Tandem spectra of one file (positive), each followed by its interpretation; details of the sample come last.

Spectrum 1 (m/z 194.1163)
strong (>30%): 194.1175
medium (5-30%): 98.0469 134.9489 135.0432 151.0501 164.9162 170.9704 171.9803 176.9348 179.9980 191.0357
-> Ion formula probably C11H16NO2+. A better scan would help confirm this. Elutes at 2.0 min.

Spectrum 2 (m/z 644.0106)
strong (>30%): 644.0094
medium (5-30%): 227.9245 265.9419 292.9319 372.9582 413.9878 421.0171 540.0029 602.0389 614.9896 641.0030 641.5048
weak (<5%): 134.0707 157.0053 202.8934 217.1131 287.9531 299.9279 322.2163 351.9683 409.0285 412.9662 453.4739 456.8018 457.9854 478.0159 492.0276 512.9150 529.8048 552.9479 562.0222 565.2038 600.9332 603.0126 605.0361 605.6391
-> Precursor loses C3H9NO2 to 552.9479. Small ions: 134.0707 C7H8N3+. Elutes at 2.9 min.

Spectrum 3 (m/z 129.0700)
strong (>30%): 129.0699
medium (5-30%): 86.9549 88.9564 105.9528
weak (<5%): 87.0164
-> Ion formula probably C10H9+. Elutes at 3.8 min.

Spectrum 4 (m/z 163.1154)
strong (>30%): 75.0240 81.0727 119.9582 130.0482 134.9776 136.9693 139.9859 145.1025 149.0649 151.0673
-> Ion formula probably C8H19OS+. Some main peaks are unassigned, so the spectrum may be mixed. Elutes at 4.1 min.

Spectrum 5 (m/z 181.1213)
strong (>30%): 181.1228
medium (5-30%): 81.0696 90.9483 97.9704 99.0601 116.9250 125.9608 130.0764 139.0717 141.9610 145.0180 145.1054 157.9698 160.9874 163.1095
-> Composition C11H17O2+; not identified further. A better scan would help confirm this. Elutes at 4.3 min.

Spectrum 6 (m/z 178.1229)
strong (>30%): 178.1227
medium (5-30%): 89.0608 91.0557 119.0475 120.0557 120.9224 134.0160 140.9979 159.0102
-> Composition C11H16NO+; not identified further. A better scan would help confirm this. Elutes at 4.7 min.

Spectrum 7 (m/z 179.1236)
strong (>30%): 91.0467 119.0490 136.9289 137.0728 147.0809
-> Ion formula probably C9H17NNaO+. What was isolated is the M+1 isotope of that ion. Elutes at 4.8 min.

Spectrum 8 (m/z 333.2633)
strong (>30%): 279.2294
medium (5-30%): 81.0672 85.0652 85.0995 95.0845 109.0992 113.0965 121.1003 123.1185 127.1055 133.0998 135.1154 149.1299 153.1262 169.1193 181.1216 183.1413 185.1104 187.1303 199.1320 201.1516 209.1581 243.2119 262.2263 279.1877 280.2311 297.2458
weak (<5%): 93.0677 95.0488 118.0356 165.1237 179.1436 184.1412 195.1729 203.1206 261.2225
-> Composition C18H37O5+; not identified further. A better scan would help confirm this. Elutes at 4.9 min.

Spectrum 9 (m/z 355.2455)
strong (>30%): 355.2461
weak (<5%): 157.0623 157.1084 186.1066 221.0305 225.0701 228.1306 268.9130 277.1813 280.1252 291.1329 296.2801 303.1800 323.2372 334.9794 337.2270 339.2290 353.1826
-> Ion formula probably C18H36NaO5+. This ion alone may not settle the call. Elutes at 4.9 min.

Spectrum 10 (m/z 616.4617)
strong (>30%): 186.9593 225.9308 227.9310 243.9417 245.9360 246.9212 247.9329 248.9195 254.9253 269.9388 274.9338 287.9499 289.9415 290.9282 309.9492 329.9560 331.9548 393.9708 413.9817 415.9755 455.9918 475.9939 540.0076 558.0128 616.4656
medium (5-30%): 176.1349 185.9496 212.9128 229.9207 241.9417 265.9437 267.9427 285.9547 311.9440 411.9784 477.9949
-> Ion formula probably C30H66NO11+. A better scan would help confirm this. Some main peaks are unassigned, so the spectrum may be mixed. Elutes at 5.1 min.

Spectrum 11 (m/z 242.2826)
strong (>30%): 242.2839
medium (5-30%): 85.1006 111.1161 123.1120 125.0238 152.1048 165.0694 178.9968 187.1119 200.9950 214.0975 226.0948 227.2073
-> Ion formula probably C16H36N+. A better scan would help confirm this. Elutes at 5.3 min.

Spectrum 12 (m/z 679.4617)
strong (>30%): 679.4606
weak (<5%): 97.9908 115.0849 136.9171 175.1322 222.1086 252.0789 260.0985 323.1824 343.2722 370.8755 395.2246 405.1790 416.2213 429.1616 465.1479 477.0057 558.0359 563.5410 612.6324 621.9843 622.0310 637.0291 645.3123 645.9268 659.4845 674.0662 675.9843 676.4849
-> Ion formula probably C33H68NaO12+. This ion alone may not settle the call. Elutes at 5.4 min.

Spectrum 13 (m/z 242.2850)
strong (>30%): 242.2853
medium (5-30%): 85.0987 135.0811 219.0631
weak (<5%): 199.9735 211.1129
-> Ion formula probably C16H36N+. Elutes at 5.6 min.

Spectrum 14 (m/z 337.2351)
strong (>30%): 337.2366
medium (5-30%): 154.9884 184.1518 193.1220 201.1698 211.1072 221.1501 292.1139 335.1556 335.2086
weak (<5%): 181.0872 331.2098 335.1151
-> Ion formula probably C20H33O4+. A better scan would help confirm this. Elutes at 5.6 min.

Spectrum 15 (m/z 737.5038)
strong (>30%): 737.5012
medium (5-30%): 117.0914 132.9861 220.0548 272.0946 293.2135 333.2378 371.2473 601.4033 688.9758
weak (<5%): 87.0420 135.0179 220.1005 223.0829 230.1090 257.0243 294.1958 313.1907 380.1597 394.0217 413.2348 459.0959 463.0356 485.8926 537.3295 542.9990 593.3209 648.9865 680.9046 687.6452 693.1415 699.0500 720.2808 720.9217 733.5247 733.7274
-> Composition C36H74NaO13+; not identified further. This ion alone may not settle the call. Elutes at 5.6 min.

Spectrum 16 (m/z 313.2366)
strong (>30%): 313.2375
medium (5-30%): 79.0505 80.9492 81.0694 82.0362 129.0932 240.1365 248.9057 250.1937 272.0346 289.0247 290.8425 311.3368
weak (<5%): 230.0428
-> Ion formula probably C18H33O4+. A better scan would help confirm this. Elutes at 5.7 min.

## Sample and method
MS platform: maXis
Study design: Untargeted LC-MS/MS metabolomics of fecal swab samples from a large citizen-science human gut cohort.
Run type: blank
Study: AmericanGut3K dataset
Tags: Fecal
Repository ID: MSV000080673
